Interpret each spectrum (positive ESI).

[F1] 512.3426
Weak (up to 10%) | 87.045; 93.070; 95.086; 107.086; 159.065; 189.112
Medium (10 to 30%) | 97.065 [C6H9O+]; 145.086 [C7H13O3+]
Strong (30 to 70%) | 115.076 [C6H11O2+]
Very strong (over 70%) | 131.070 [C6H11O3+]
Result: C24H50NO10+; most likely C24H46O10 as [M+NH4]+. No structure assigned. This scan alone may not settle the call. Estimated probability 0.80. RT = 8.9 min

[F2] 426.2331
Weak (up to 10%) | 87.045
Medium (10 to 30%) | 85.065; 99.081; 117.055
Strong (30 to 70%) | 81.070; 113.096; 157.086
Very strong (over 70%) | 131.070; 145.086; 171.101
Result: Candidate ion formulas, none certain: C18H36NO10+ (79% of fragment height). Top candidate: [M+NH4]+ of C18H32O10. Assuming C18H36NO10+: fragments: 171.101 C9H15O3+, 157.086 C8H13O3+, 145.086 C7H13O3+, 131.070 C6H11O3+, 117.055 C5H9O3+, 113.096 C7H13O+, 99.081 C6H11O+, 87.045 C4H7O2+, 85.065 C5H9O+, 81.070 C6H9+. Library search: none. RT = 8.9 min

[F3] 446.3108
Medium (10 to 30%) | 93.070 [C7H9+]; 117.055 [C5H9O3+]; 132.044 [C8H6NO+]; 191.143 [C13H19O+]; 237.148 [C14H21O3+]
Strong (30 to 70%) | 105.070 [C8H9+]; 161.096 [C11H13O+]; 179.107 [C11H15O2+]; 219.138 [C14H19O2+]
Very strong (over 70%) | 133.101 [C10H13+]
Result: Tentative composition C23H44NO7+. This ion alone may not settle the call. Estimated probability 0.76. RT = 8.9 min

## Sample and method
Source given for the study: environmental samples
Mass spectrometer: Q Exactive
Preparation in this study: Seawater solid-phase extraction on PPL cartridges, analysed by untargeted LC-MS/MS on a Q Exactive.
Material: coastal sea water DOM
Extract: PPL solid-phase extraction
Data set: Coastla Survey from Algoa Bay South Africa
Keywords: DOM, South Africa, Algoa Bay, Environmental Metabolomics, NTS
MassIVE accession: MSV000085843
